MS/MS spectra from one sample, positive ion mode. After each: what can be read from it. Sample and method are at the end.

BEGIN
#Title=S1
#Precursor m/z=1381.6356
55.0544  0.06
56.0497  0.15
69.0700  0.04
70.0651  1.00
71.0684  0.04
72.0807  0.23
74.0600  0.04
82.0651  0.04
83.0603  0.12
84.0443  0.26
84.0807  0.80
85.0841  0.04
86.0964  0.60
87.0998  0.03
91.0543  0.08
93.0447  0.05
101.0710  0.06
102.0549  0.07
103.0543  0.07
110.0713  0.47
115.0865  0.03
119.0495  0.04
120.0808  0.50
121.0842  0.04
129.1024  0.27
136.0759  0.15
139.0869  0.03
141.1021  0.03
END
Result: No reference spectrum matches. No confident formula. Fragments with one fitting formula: 136.0759 C8H10NO+, 129.1024 C6H13N2O+, 110.0713 C5H8N3+, 103.0543 C8H7+, 102.0549 C4H8NO2+, 101.0710 C4H9N2O+, 93.0447 C5H5N2+, 91.0543 C7H7+, 86.0964 C5H12N+, 84.0807 C5H10N+, 84.0443 C4H6NO+, 83.0603 C4H7N2+, 72.0807 C4H10N+, 70.0651 C4H8N+, 56.0497 C3H6N+, 55.0544 C4H7+. Commonly read as 110.0713 (histidine immonium), 86.0964 (leucine or isoleucine immonium), 84.0807 (lysine or pipecolate immonium), though other structures fit. Eluted at 5.2 min.

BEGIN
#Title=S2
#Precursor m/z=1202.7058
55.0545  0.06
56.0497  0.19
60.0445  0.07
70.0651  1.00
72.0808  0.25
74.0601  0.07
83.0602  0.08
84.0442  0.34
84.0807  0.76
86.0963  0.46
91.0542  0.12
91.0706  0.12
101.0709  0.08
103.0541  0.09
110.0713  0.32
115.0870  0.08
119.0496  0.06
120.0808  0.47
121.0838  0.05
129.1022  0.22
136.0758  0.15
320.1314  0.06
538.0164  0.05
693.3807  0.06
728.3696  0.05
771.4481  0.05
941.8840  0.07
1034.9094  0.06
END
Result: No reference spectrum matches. No confident formula. Fragments with one fitting formula: 136.0758 C8H10NO+, 129.1022 C6H13N2O+, 115.0870 C5H11N2O+, 110.0713 C5H8N3+, 103.0541 C8H7+, 101.0709 C4H9N2O+, 91.0542 C7H7+, 86.0963 C5H12N+, 84.0807 C5H10N+, 84.0442 C4H6NO+, 83.0602 C4H7N2+, 74.0601 C3H8NO+, 72.0808 C4H10N+, 70.0651 C4H8N+, 60.0445 C2H6NO+, 56.0497 C3H6N+, 55.0545 C4H7+. Commonly read as 110.0713 (histidine immonium), 86.0963 (leucine or isoleucine immonium), 84.0807 (lysine or pipecolate immonium), though other structures fit. Eluted at 5.2 min.

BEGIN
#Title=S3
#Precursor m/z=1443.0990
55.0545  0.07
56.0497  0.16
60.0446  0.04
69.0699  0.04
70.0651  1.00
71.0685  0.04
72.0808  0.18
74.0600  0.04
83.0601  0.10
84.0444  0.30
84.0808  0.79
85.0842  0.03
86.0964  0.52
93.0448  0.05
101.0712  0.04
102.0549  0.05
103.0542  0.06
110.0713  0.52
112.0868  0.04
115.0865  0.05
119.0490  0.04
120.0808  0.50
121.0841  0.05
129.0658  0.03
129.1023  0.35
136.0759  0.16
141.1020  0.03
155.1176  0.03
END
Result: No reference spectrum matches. No confident formula. Fragments with one fitting formula: 136.0759 C8H10NO+, 129.1023 C6H13N2O+, 110.0713 C5H8N3+, 103.0542 C8H7+, 93.0448 C5H5N2+, 86.0964 C5H12N+, 84.0808 C5H10N+, 84.0444 C4H6NO+, 83.0601 C4H7N2+, 72.0808 C4H10N+, 70.0651 C4H8N+, 56.0497 C3H6N+, 55.0545 C4H7+. Commonly read as 136.0759 (tyrosine immonium), 110.0713 (histidine immonium), 86.0964 (leucine or isoleucine immonium), though other structures fit. Eluted at 5.2 min.

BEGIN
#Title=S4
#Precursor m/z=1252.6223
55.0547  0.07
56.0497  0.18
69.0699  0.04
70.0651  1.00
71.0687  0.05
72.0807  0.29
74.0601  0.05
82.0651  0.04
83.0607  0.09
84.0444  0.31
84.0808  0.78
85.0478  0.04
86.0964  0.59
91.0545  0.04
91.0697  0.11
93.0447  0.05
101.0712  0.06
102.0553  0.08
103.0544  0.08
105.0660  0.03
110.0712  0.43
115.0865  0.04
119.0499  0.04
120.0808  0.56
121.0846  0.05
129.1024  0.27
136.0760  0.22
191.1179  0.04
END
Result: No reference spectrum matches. No confident formula. Fragments with one fitting formula: 136.0760 C8H10NO+, 129.1024 C6H13N2O+, 110.0712 C5H8N3+, 103.0544 C8H7+, 102.0553 C4H8NO2+, 101.0712 C4H9N2O+, 86.0964 C5H12N+, 84.0808 C5H10N+, 84.0444 C4H6NO+, 83.0607 C4H7N2+, 72.0807 C4H10N+, 70.0651 C4H8N+, 56.0497 C3H6N+, 55.0547 C4H7+. Commonly read as 136.0760 (tyrosine immonium), 110.0712 (histidine immonium), 86.0964 (leucine or isoleucine immonium), though other structures fit. Eluted at 5.2 min.

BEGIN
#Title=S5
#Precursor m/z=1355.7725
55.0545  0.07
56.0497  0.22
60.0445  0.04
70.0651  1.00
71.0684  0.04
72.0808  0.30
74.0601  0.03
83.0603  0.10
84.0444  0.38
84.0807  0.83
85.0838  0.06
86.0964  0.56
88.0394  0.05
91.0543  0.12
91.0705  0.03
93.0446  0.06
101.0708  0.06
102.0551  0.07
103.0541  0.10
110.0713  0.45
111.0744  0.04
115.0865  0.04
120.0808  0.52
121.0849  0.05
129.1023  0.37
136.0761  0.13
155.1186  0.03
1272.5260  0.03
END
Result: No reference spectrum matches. No confident formula. Fragments with one fitting formula: 136.0761 C8H10NO+, 129.1023 C6H13N2O+, 110.0713 C5H8N3+, 103.0541 C8H7+, 102.0551 C4H8NO2+, 101.0708 C4H9N2O+, 93.0446 C5H5N2+, 91.0543 C7H7+, 86.0964 C5H12N+, 84.0807 C5H10N+, 84.0444 C4H6NO+, 83.0603 C4H7N2+, 72.0808 C4H10N+, 70.0651 C4H8N+, 56.0497 C3H6N+, 55.0545 C4H7+. Commonly read as 110.0713 (histidine immonium), 86.0964 (leucine or isoleucine immonium), 84.0807 (lysine or pipecolate immonium), though other structures fit. Eluted at 5.2 min.

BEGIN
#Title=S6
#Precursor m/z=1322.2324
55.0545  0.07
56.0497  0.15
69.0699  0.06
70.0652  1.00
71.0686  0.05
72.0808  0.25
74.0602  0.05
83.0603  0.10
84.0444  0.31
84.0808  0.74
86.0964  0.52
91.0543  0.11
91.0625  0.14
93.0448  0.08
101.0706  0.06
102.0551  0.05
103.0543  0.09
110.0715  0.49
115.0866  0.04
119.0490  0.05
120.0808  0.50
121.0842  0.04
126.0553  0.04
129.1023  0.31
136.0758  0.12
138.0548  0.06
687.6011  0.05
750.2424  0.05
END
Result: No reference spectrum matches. No confident formula. Fragments with one fitting formula: 138.0548 C7H8NO2+, 136.0758 C8H10NO+, 129.1023 C6H13N2O+, 110.0715 C5H8N3+, 103.0543 C8H7+, 101.0706 C4H9N2O+, 93.0448 C5H5N2+, 91.0543 C7H7+, 86.0964 C5H12N+, 84.0808 C5H10N+, 84.0444 C4H6NO+, 83.0603 C4H7N2+, 74.0602 C3H8NO+, 72.0808 C4H10N+, 70.0652 C4H8N+, 69.0699 C5H9+, 56.0497 C3H6N+, 55.0545 C4H7+. Commonly read as 110.0715 (histidine immonium), 86.0964 (leucine or isoleucine immonium), 84.0808 (lysine or pipecolate immonium), though other structures fit. Eluted at 5.2 min.

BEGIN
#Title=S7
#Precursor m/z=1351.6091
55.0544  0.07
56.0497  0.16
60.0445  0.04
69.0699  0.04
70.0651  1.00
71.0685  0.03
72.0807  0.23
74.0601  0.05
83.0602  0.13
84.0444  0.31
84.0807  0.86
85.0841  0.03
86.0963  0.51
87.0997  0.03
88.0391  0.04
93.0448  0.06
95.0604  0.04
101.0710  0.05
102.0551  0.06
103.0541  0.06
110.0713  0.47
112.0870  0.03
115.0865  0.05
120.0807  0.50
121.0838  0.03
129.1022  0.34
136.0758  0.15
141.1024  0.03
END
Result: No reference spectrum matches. No confident formula. Fragments with one fitting formula: 136.0758 C8H10NO+, 129.1022 C6H13N2O+, 115.0865 C5H11N2O+, 110.0713 C5H8N3+, 103.0541 C8H7+, 102.0551 C4H8NO2+, 101.0710 C4H9N2O+, 93.0448 C5H5N2+, 86.0963 C5H12N+, 84.0807 C5H10N+, 84.0444 C4H6NO+, 83.0602 C4H7N2+, 74.0601 C3H8NO+, 72.0807 C4H10N+, 70.0651 C4H8N+, 56.0497 C3H6N+, 55.0544 C4H7+. Commonly read as 110.0713 (histidine immonium), 86.0963 (leucine or isoleucine immonium), 84.0807 (lysine or pipecolate immonium), though other structures fit. Eluted at 5.2 min.

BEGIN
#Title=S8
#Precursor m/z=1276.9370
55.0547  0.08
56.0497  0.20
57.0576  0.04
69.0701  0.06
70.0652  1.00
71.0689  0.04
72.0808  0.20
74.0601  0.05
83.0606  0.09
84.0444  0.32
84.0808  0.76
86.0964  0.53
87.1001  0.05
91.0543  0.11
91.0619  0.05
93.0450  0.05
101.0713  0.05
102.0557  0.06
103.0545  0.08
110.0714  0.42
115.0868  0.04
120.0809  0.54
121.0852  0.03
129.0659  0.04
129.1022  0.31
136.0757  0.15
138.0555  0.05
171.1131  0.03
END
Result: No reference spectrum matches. No confident formula. Fragments with one fitting formula: 136.0757 C8H10NO+, 129.1022 C6H13N2O+, 110.0714 C5H8N3+, 103.0545 C8H7+, 93.0450 C5H5N2+, 91.0543 C7H7+, 86.0964 C5H12N+, 84.0808 C5H10N+, 84.0444 C4H6NO+, 83.0606 C4H7N2+, 72.0808 C4H10N+, 70.0652 C4H8N+, 69.0701 C5H9+, 56.0497 C3H6N+, 55.0547 C4H7+. Commonly read as 136.0757 (tyrosine immonium), 110.0714 (histidine immonium), 86.0964 (leucine or isoleucine immonium), though other structures fit. Eluted at 5.2 min.

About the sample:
Species: Mus musculus
MS platform: Q Exactive
Preparation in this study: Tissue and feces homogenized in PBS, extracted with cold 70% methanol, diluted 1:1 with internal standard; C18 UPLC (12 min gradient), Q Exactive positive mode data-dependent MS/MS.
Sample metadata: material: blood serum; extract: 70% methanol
Study: BAAT knockout mouse metabolome
